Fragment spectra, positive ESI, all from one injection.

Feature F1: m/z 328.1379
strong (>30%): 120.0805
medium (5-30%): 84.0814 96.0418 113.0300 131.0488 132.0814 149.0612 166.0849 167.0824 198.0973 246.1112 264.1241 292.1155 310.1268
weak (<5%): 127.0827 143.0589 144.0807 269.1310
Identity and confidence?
Ion C15H22NO7+, likely [M+H]+ of C15H21NO7; structure open. This scan alone may not settle the call. Elutes at 71 s.
Chance of each structure for C15H21NO7 [M+H]+: O=CC(NC(Cc1ccccc1)C(=O)O)C(O)C(O)C(O)CO, p=13%; other, p=87%
Assigned peaks: 84.0814 C5H10N+; 120.0805 C8H10N+; 131.0488 C9H7O+; 132.0814 C9H10N+; 144.0807 C10H10N+; 198.0973 C6H16NO6+; 246.1112 C14H16NO3+; 264.1241 C14H18NO4+; 310.1268 C15H20NO6+

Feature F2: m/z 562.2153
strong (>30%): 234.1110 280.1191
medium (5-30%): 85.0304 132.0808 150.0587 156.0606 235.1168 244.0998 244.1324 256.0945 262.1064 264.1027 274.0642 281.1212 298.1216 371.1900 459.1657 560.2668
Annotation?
Tentative composition C24H36NO14+. This scan alone may not settle the call. Elutes at 83 s.
Assigned peaks: 132.0808 C9H10N+; 244.1324 C15H18NO2+; 256.0945 C12H16O6+•; 262.1064 C14H16NO4+; 264.1027 C17H14NO2+; 280.1191 C14H18NO5+; 298.1216 C21H16NO+; 371.1900 C15H31O10+

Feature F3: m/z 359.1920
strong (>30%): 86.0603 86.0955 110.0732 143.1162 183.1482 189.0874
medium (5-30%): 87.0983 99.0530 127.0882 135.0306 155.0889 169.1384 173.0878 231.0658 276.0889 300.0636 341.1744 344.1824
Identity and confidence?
Tentative composition C15H27N4O6+. This scan alone may not settle the call. Elutes at 80 s.
Chance of each structure for C15H26N4O6 [M+H]+: CCC(C)C(NC(=O)CNC(=O)CNC(=O)C(C)NC(C)=O)C(=O)O (in silico), p=8%; COC(=O)C(C)NC(=O)C(C)NC(=O)C(C)NC(=O)C(C)NC(C)=O, p=3%; other, p=89%
Assigned peaks: 86.0603 C4H8NO+; 86.0955 C5H12N+; 135.0306 C5H3N4O+; 183.1482 C10H19N2O+; 189.0874 C7H13N2O4+

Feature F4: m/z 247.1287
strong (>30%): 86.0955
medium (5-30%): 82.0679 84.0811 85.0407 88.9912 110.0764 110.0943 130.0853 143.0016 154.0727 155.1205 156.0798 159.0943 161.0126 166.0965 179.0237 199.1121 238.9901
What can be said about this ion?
Tentative composition C10H19N2O5+. This scan alone may not settle the call. Elutes at 98 s.
Assigned peaks: 84.0811 C5H10N+; 86.0955 C5H12N+; 130.0853 C6H12NO2+

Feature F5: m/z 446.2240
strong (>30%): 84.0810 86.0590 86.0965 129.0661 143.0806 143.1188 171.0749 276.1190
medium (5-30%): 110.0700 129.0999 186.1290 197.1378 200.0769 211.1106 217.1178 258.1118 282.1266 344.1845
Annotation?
Ion C18H32N5O8+, likely [M+H]+ of C18H31N5O8; structure open. This scan alone may not settle the call. Elutes at 107 s.
Assigned peaks: 84.0810 C5H10N+; 86.0965 C5H12N+; 129.0661 C5H9N2O2+; 143.0806 C6H11N2O2+; 143.1188 C7H15N2O+; 171.0749 C5H9N5O2+•; 217.1178 C9H17N2O4+; 258.1118 C15H16NO3+; 276.1190 C10H18N3O6+

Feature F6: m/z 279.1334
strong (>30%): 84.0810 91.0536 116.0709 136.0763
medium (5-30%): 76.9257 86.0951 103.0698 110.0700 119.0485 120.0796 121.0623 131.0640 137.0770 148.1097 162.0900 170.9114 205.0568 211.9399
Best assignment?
Ion C14H19N2O4+, likely [M+H]+ of C14H18N2O4; structure open. Elutes at 104 s.
Assigned peaks: 84.0810 C5H10N+; 91.0536 C7H7+; 116.0709 C5H10NO2+; 119.0485 C8H7O+; 136.0763 C8H10NO+

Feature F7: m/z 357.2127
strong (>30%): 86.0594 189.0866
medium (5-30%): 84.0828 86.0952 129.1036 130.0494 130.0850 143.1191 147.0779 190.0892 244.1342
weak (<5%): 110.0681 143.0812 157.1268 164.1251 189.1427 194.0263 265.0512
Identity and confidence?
Tentatively Ile-Pro-Gln, CCC(C)C(N)C(=O)N1CCCC1C(=O)NC(CCC(N)=O)C(=O)O or a related isomer (C16H28N4O5, [M+H]+). This scan alone may not settle the call. Elutes at 97 s.
Chance of each structure for C16H28N4O5 [M+H]+: Ile-Pro-Gln, CCC(C)C(N)C(=O)N1CCCC1C(=O)NC(CCC(N)=O)C(=O)O, p=35%; Leu-Pro-Gln, CC(C)CC(N)C(=O)N1CCCC1C(=O)NC(CCC(N)=O)C(=O)O, p=18%; other, p=47%
Assigned peaks: 86.0594 C4H8NO+; 130.0494 C5H8NO3+; 143.0812 C6H11N2O2+; 189.0866 C7H13N2O4+; 244.1342 C15H18NO2+

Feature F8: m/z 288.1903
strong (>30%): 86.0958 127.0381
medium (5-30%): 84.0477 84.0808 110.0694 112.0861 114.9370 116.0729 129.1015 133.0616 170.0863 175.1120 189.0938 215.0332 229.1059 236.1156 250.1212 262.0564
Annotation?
Ion C13H26N3O4+, likely [M+H]+ of C13H25N3O4; structure open. This scan alone may not settle the call. Elutes at 78 s.
Chance of each structure for C13H25N3O4 [M+H]+: Gly-Ile-Val, CCC(C)C(NC(=O)CN)C(=O)NC(C(=O)O)C(C)C, p=10%; Leu-Gly-Val, CC(C)CC(N)C(=O)NCC(=O)NC(C(=O)O)C(C)C, p=7%; Ile-Gly-Val, CCC(C)C(N)C(=O)NCC(=O)NC(C(=O)O)C(C)C, p=4%; Ile-Val-Gly, CCC(C)C(N)C(=O)NC(C(=O)NCC(=O)O)C(C)C, p=3%; other, p=76%
Assigned peaks: 84.0808 C5H10N+; 86.0958 C5H12N+; 112.0861 C5H10N3+; 127.0381 C6H7O3+; 129.1015 C6H13N2O+; 133.0616 C4H9N2O3+; 175.1120 C12H15O+

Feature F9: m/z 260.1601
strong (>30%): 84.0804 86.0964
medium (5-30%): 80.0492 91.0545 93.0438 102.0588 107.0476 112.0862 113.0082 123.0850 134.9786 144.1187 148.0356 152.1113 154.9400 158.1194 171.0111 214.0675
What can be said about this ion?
Ion C11H22N3O4+, likely [M+H]+ of C11H21N3O4; structure open. This scan alone may not settle the call. Elutes at 77 s.
Chance of each structure for C11H21N3O4 [M+H]+: Gly-Ile-Ala, CCC(C)C(NC(=O)CN)C(=O)NC(C)C(=O)O, p=32%; other, p=68%
Assigned peaks: 80.0492 C5H6N+; 84.0804 C5H10N+; 86.0964 C5H12N+; 91.0545 C7H7+; 93.0438 C5H5N2+; 107.0476 C5H5N3+•; 112.0862 C5H10N3+; 148.0356 C3H6N3O4+

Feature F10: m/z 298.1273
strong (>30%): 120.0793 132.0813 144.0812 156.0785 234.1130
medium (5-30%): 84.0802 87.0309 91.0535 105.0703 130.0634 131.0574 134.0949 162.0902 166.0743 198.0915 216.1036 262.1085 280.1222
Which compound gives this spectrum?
Ion C14H20NO6+, likely [M+H]+ of C14H19NO6; structure open. Elutes at 79 s.
Chance of each structure for C14H19NO6 [M+H]+: O=C(O)C(Cc1ccccc1)NCC1(O)OCC(O)C1O, p=38%; O=CC(O)C(O)C(O)CNC(Cc1ccccc1)C(=O)O (in silico), p=3%; other, p=59%
Assigned peaks: 84.0802 C5H10N+; 91.0535 C7H7+; 105.0703 C8H9+; 132.0813 C9H10N+; 144.0812 C10H10N+; 198.0915 C13H12NO+; 234.1130 C13H16NO3+; 262.1085 C14H16NO4+

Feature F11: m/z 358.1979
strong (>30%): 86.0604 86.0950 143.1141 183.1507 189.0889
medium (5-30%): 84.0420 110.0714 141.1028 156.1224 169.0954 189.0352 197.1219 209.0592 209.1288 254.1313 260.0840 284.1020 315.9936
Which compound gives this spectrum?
Tentative composition C16H28N3O6+. This scan alone may not settle the call. Elutes at 81 s.

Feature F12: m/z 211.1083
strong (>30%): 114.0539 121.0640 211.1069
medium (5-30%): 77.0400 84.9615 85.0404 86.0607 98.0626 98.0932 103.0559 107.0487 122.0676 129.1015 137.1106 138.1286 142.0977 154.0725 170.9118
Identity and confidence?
Tentative composition C10H15N2O3+. This scan alone may not settle the call. Elutes at 75 s.

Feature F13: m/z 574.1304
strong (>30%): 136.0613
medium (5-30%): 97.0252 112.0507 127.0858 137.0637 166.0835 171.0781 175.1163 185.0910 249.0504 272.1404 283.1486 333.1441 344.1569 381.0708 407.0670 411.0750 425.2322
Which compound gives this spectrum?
Ion C19H25N7O12P+, likely [M+H]+ of C19H24N7O12P; structure open. Elutes at 70 s.
Chance of each structure for C19H24N7O12P [M+H]+: Nc1ncnc2c1ncn2C1OC(CO)C(OP(=O)(O)OCC2OC(n3ccc(=O)[nH]c3=O)C(O)C2O)C1O, p=22%; Uridylyladenosine, Nc1ncnc2c1ncn2C1OC(COP(=O)(O)OC2C(CO)OC(n3ccc(=O)[nH]c3=O)C2O)C(O)C1O, p=13%; Nc1ncnc2c1ncn2C1OC(COP(=O)(O)OC2C(O)C(CO)OC2n2ccc(O)nc2=O)C(O)C1O, p=5%; Nc1ncnc2c1ncn2C1OC(CC2(n3ccc(=O)[nH]c3=O)OC(COP(=O)(O)O)C(O)C2O)C(O)C1O, p=4%; Nc1ncnc2c1ncn2C1OC(CC(OP(=O)(O)O)C2OC(n3ccc(=O)[nH]c3=O)C(O)C2O)C(O)C1O, p=3%; other, p=53%
Assigned peaks: 112.0507 C4H6N3O+; 127.0858 C6H11N2O+; 171.0781 C5H16O4P+; 344.1569 C13H22N5O6+

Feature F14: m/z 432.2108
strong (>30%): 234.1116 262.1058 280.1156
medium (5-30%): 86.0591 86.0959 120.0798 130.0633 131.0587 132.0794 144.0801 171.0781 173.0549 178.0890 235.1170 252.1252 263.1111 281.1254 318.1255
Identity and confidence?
Fragments with one fitting formula: 173.0549 C6H9N2O4+, 144.0801 C10H10N+, 86.0959 C5H12N+, 86.0591 C4H8NO+. Elutes at 106 s.

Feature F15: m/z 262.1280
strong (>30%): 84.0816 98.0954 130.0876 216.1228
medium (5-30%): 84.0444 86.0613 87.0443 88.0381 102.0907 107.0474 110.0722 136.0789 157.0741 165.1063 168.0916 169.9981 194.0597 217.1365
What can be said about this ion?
Tentative composition C11H20NO6+. Elutes at 92 s.
Assigned peaks: 84.0444 C4H6NO+; 84.0816 C5H10N+; 87.0443 C4H7O2+; 98.0954 C6H12N+; 102.0907 C5H12NO+; 216.1228 C10H18NO4+

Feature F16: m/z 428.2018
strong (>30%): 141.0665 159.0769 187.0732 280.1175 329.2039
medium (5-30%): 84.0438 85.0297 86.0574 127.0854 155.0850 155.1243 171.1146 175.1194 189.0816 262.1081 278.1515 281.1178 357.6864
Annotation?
Fragments with one fitting formula: 155.0850 C12H11+, 84.0438 C4H6NO+. Elutes at 79 s.

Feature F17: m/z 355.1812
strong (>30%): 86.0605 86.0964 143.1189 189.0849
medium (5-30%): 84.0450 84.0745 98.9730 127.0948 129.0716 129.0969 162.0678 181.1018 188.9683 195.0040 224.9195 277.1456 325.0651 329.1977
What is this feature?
Fragments with one fitting formula: 86.0964 C5H12N+, 86.0605 C4H8NO+, 84.0450 C4H6NO+. Elutes at 92 s.

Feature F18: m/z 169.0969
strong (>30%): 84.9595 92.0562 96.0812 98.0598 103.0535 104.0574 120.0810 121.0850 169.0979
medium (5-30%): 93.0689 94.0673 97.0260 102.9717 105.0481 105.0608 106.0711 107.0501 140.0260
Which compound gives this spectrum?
Tentative composition C8H13N2O2+. Some main peaks are unassigned, so the spectrum may be mixed. Elutes at 75 s.

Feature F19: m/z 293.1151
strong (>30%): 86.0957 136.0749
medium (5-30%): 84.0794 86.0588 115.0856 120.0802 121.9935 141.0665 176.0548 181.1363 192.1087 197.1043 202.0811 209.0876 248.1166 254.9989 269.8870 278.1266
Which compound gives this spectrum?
Tentative composition C14H17N2O5+. This scan alone may not settle the call. Elutes at 94 s.
Assigned peaks: 86.0957 C5H12N+; 115.0856 C5H11N2O+; 120.0802 C8H10N+; 136.0749 C8H10NO+; 141.0665 C6H9N2O2+; 176.0548 C6H10NO5+; 197.1043 C10H15NO3+•; 248.1166 C13H16N2O3+•

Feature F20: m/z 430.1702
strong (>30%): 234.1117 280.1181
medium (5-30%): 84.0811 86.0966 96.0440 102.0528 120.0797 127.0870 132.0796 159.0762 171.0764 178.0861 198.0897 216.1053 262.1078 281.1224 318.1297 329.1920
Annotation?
Ion C19H28NO10+, likely [M+H]+ of C19H27NO10; structure open. This scan alone may not settle the call. Elutes at 82 s.
Assigned peaks: 84.0811 C5H10N+; 86.0966 C5H12N+; 96.0440 C5H6NO+; 178.0861 C10H12NO2+; 198.0897 C10H14O4+•; 234.1117 C13H16NO3+; 262.1078 C14H16NO4+; 280.1181 C14H18NO5+; 318.1297 C14H22O8+•

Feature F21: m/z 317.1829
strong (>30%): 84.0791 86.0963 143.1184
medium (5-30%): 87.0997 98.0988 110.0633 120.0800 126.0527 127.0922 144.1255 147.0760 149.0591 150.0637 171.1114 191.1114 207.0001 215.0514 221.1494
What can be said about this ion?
Ion C13H25N4O5+, likely [M+H]+ of C13H24N4O5; structure open. This scan alone may not settle the call. Elutes at 74 s.
Chance of each structure for C13H24N4O5 [M+H]+: Gly-Leu-Gln, CC(C)CC(NC(=O)CN)C(=O)NC(CCC(N)=O)C(=O)O, p=14%; Gly-Ile-Gln, CCC(C)C(NC(=O)CN)C(=O)NC(CCC(N)=O)C(=O)O, p=10%; other, p=76%
Assigned peaks: 86.0963 C5H12N+; 120.0800 C8H10N+; 126.0527 C4H6N4O+•; 143.1184 C7H15N2O+; 147.0760 C5H11N2O3+; 149.0591 C9H9O2+; 221.1494 C9H21N2O4+

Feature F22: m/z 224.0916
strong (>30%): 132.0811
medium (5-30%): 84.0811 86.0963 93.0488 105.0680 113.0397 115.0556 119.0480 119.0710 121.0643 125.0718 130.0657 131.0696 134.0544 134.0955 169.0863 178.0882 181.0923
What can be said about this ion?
Ion C11H14NO4+, likely [M+H]+ of C11H13NO4; structure open. Elutes at 77 s.
Assigned peaks: 84.0811 C5H10N+; 119.0710 C5H11O3+; 121.0643 C8H9O+; 130.0657 C9H8N+; 131.0696 C6H11O3+; 132.0811 C9H10N+; 134.0955 C9H12N+; 169.0863 C9H13O3+

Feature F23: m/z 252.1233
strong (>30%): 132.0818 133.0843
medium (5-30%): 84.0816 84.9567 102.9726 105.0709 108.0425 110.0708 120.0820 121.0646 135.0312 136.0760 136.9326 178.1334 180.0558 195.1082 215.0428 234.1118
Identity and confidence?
Tentative composition C13H18NO4+. Elutes at 80 s.

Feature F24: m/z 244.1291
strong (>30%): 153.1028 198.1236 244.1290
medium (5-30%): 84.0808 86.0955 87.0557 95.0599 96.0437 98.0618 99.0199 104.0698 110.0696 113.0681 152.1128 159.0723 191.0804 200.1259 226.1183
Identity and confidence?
Tentative composition C10H18N3O4+. Elutes at 72 s.
Assigned peaks: 84.0808 C5H10N+; 86.0955 C5H12N+; 87.0557 C3H7N2O+; 95.0599 C5H7N2+; 96.0437 C5H6NO+; 99.0199 C3H3N2O2+; 104.0698 C4H10NO2+; 153.1028 C8H13N2O+; 191.0804 C10H11N2O2+; 198.1236 C9H16N3O2+; 226.1183 C10H16N3O3+; 244.1290 C10H18N3O4+ (precursor)

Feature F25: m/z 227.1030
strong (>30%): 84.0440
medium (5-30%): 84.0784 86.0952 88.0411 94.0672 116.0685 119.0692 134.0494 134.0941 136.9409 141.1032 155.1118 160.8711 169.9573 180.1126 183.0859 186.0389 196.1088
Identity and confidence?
Tentative composition C10H15N2O4+. Some main peaks are unassigned, so the spectrum may be mixed. Elutes at 85 s.

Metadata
Organism or sample type: Cutibacterium acnes
Instrument: maXis
Time: 72 h anaerobic incubation
Medium: fecal culture medium with bile salts
Method: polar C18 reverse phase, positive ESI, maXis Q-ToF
Extract: methanol
Material: bacterial culture
Strain: Propionibacterium acnes HL013PA2
Title: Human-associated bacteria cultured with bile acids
